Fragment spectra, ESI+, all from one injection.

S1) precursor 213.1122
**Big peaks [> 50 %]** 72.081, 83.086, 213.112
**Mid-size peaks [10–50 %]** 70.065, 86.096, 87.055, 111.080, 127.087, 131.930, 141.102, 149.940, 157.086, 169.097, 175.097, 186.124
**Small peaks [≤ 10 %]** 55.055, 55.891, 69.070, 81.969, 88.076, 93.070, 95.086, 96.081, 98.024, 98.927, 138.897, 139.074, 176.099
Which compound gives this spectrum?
By mass alone: 169.097 C8H13N2O2+, 157.086 C8H13O3+, 141.102 C7H13N2O+, 111.080 C7H11O+, 96.081 C6H10N+, 95.086 C7H11+, 93.070 C7H9+, 88.076 C4H10NO+, 83.086 C6H11+, 72.081 C4H10N+, 70.065 C4H8N+, 69.070 C5H9+, 55.055 C4H7+. RT = 2.7 min

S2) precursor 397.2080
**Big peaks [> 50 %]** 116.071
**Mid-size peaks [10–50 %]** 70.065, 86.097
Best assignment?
Likely formula C18H28N4O6 ([M+H]+, ion C18H29N4O6+). Estimated probability 0.87. RT = 2.7 min.
Peak assignments: 116.071 = C5H10NO2+; 86.097 = C5H12N+; 70.065 = C4H8N+
Chance of each structure for C18H28N4O6 [M+H]+: CC(C)CC(NC(=O)CNC(=O)C1CCC(=O)N1)C(=O)N1CCCC1C(=O)O (in silico), p=14%; CCC(C)C(NC(=O)CNC(=O)C1CCC(=O)N1)C(=O)N1CCCC1C(=O)O (in silico), p=6%; other, p=80%

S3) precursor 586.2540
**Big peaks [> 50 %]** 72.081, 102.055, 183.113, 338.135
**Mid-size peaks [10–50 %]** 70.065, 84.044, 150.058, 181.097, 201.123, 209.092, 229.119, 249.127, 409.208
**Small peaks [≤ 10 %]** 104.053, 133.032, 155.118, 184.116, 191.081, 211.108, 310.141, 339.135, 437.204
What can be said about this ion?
Tentative composition C25H40N5O9S+. Estimated probability 0.56. RT = 2.8 min.
Peak assignments: 437.204 = C20H29N4O7+ loss of C5H11NO2S; 409.208 = C19H29N4O6+ loss of C6H11NO3S; 338.135 = C15H20N3O6+; 229.119 = C10H17N2O4+; 209.092 = C10H13N2O3+; 201.123 = C9H17N2O3+; 191.081 = C10H11N2O2+; 183.113 = C9H15N2O2+; 181.097 = C9H13N2O2+; 150.058 = C5H12NO2S+; 104.053 = C4H10NS+; 102.055 = C4H8NO2+; 84.044 = C4H6NO+; 72.081 = C4H10N+; 70.065 = C4H8N+
Chance of each structure for C25H39N5O9S [M+H]+: CSCCC(NC(=O)C(NC(=O)C(CCC(=O)O)NC(=O)C1CCCN1C(=O)C1CCC(=O)N1)C(C)C)C(=O)O (in silico), p=10%; other, p=90%

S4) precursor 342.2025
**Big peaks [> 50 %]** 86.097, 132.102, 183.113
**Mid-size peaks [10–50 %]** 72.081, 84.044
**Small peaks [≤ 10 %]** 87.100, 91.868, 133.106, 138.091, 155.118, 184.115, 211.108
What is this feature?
Likely formula C16H27N3O5 ([M+H]+, ion C16H28N3O5+). Likely class: Carboxylic acids and derivatives. Estimated probability 0.82. RT = 2.9 min.
Peak assignments: 211.108 = C10H15N2O3+ loss of C6H13NO2; 183.113 = C9H15N2O2+ loss of C7H13NO3; 138.091 = C8H12NO+; 132.102 = C6H14NO2+; 86.097 = C5H12N+; 84.044 = C4H6NO+; 72.081 = C4H10N+
Chance of each structure for C16H27N3O5 [M+H]+: CC(C)CC(NC(=O)C(NC(=O)C1CCC(=O)N1)C(C)C)C(=O)O (in silico), p=9%; CCC(C)C(NC(=O)C(NC(=O)C1CCC(=O)N1)C(C)C)C(=O)O (in silico), p=4%; other, p=87%

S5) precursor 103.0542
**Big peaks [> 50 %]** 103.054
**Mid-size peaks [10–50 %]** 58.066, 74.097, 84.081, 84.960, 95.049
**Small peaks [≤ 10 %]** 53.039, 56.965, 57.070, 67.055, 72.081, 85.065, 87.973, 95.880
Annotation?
By mass alone: 53.039 C4H5+. RT = 2.9 min

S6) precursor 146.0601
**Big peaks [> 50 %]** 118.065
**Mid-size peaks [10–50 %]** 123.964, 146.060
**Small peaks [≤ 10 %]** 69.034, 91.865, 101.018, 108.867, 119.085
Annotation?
The ion is C9H8NO+. Likely class: Indoles and derivatives. This scan alone may not settle the call. Estimated probability 0.98. RT = 2.9 min.
Peak assignments: 146.060 = precursor; 118.065 = C8H8N+ loss of CO; 69.034 = C4H5O+ loss of C5H3N

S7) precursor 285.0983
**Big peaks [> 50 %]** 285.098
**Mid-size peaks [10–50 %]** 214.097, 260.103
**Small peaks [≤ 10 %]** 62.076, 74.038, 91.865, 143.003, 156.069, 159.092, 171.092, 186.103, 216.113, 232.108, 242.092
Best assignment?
By mass alone: 171.092 C11H11N2+, 159.092 C10H11N2+. Possible markers: 159.092 (tryptophan immonium). RT = 3.0 min

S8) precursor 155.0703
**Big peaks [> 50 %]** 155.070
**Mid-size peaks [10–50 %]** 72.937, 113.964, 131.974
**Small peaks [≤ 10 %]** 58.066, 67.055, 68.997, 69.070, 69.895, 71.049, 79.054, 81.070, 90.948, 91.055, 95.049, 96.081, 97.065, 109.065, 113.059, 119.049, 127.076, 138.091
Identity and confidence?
The ion is C8H11O3+. RT = 3.0 min

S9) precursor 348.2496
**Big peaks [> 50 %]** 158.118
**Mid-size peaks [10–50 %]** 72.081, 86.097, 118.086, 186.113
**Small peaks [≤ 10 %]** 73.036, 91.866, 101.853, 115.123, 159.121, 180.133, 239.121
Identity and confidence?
Tentative composition C16H34N3O5+. Estimated probability 0.72. RT = 3.0 min.
Peak assignments: 186.113 = C9H16NO3+ loss of C7H18N2O2; 158.118 = C8H16NO2+ loss of C8H18N2O3; 118.086 = C5H12NO2+; 115.123 = C6H15N2+; 86.097 = C5H12N+; 72.081 = C4H10N+

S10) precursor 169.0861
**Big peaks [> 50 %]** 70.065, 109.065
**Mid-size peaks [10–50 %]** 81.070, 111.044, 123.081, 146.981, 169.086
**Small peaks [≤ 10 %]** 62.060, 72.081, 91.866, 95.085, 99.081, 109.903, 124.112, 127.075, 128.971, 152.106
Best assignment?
Precursor loses CH2O2 to 123.081, C2H4O2 to 109.065. By mass alone: 127.075 C7H11O2+, 123.081 C8H11O+, 111.044 C6H7O2+, 109.065 C7H9O+, 99.081 C6H11O+, 95.085 C7H11+, 81.070 C6H9+, 62.060 C2H8NO+. RT = 3.1 min

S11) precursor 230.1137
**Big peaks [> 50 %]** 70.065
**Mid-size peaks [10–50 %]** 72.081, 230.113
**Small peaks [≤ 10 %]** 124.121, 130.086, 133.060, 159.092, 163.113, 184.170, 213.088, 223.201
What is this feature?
[M+H]+ of C9H15N3O4; a weak lead is prolylasparagine, NC(=O)CC(NC(=O)C1CCCN1)C(=O)O or something close to it. Likely class: Peptidomimetics. Estimated probability 0.66. RT = 3.1 min.
Peak assignments: 230.113 = precursor; 213.088 = C9H13N2O4+ loss of NH3; 133.060 = C4H9N2O3+ loss of C5H7NO; 130.086 = C6H12NO2+ loss of C3H4N2O2; 72.081 = C4H10N+ loss of C5H6N2O4; 70.065 = C4H8N+ loss of C5H8N2O4
Chance of each structure for C9H15N3O4 [M+H]+: prolylasparagine, NC(=O)CC(NC(=O)C1CCCN1)C(=O)O, p=66%; other, p=34%

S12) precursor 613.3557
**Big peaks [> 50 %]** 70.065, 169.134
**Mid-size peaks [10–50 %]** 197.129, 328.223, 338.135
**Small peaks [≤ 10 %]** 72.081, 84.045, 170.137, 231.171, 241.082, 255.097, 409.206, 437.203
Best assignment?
Tentative composition C28H49N6O9+. This spectrum alone may not be enough to confirm it. Estimated probability 0.72. RT = 3.1 min.
Peak assignments: 437.203 = C20H29N4O7+ loss of C8H20N2O2; 338.135 = C15H20N3O6+; 328.223 = C16H30N3O4+; 231.171 = C11H23N2O3+; 197.129 = C10H17N2O2+; 169.134 = C9H17N2O+; 84.045 = C4H6NO+; 70.065 = C4H8N+

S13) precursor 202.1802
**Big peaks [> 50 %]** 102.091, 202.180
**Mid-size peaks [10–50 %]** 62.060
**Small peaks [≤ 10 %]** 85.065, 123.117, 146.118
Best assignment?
[M+H]+ of C11H23NO2; best candidate, uncertain: 4-Hydroxy-1-(2-hydroxyethyl)-2,2,6,6-tetramethylpiperidine, CC1(C)CC(O)CC(C)(C)N1CCO. Likely class: Piperidines. Estimated probability 0.51. RT = 3.1 min.
Peak assignments: 202.180 = precursor; 146.118 = C7H16NO2+ loss of C4H8; 123.117 = C9H15+ loss of C2H9NO2; 102.091 = C5H12NO+ loss of C6H12O; 85.065 = C5H9O+ loss of C6H15NO; 62.060 = C2H8NO+ loss of C9H16O
Chance of each structure for C11H23NO2 [M+H]+: 4-Hydroxy-1-(2-hydroxyethyl)-2,2,6,6-tetramethylpiperidine, CC1(C)CC(O)CC(C)(C)N1CCO, p=51%; 1-(2-hydroxyethyl)-2,2,5,6-tetramethylpiperidin-4-ol, CC1C(O)CC(C)(C)N(CCO)C1C, p=4%; 1-(2-hydroxyethyl)-2,2,5,5-tetramethylpiperidin-4-ol, CC1(C)CN(CCO)C(C)(C)CC1O, p=4%; other, p=41%

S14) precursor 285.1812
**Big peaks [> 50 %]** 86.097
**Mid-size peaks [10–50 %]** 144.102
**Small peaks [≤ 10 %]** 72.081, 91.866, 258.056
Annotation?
Tentative composition C14H25N2O4+. This ion alone may not settle the call. Estimated probability 0.77. RT = 3.1 min.
Peak assignments: 144.102 = C7H14NO2+ loss of C7H11NO2; 86.097 = C5H12N+ loss of C9H13NO4; 72.081 = C4H10N+

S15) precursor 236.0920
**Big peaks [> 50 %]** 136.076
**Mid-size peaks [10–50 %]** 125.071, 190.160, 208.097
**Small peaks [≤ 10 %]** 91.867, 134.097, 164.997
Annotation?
Likely formula C12H13NO4 ([M+H]+, ion C12H14NO4+). Estimated probability 0.75. RT = 3.2 min.
Peak assignments: 208.097 = C11H14NO3+ loss of CO; 136.076 = C8H10NO+ loss of C4H4O3; 134.097 = C9H12N+ loss of C3H2O4

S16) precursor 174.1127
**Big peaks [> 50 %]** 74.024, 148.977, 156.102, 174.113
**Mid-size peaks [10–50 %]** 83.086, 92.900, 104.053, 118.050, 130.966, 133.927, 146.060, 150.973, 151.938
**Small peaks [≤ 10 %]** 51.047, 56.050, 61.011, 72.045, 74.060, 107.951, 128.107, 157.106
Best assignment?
Tentative composition C8H16NO3+. This spectrum alone may not be enough to confirm it. RT = 3.2 min

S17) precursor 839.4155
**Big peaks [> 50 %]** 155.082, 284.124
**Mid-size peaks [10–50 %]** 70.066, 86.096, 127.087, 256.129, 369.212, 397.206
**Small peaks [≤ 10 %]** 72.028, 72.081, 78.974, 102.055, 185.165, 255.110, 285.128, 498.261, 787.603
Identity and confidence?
By mass alone: 155.082 C7H11N2O2+, 127.087 C6H11N2O+, 102.055 C4H8NO2+, 86.096 C5H12N+, 72.081 C4H10N+, 70.066 C4H8N+. Possible markers: 86.096 (leucine or isoleucine immonium), 70.066 (proline immonium). RT = 3.2 min

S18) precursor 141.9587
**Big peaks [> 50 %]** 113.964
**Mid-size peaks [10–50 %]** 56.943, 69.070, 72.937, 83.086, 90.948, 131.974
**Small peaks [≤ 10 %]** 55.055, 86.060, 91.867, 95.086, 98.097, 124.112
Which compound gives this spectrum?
Reads as inorganic or metal-containing ion. Estimated probability 0.80. RT = 3.2 min

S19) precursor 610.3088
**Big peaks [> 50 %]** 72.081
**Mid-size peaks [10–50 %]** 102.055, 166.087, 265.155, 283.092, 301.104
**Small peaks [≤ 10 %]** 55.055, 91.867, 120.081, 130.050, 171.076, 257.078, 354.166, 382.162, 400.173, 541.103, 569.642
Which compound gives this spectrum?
By mass alone: 166.087 C9H12NO2+, 120.081 C8H10N+, 102.055 C4H8NO2+, 72.081 C4H10N+. RT = 3.2 min

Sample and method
Sample origin: Pseudomonas psychrophila
MS platform: Q Exactive
Preparation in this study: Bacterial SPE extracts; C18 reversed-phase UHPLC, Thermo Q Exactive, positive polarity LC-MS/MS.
Sample: method: C18 RP, positive, Q Exactive; dose: 3 mM; treatment: 3 mM iron added
Data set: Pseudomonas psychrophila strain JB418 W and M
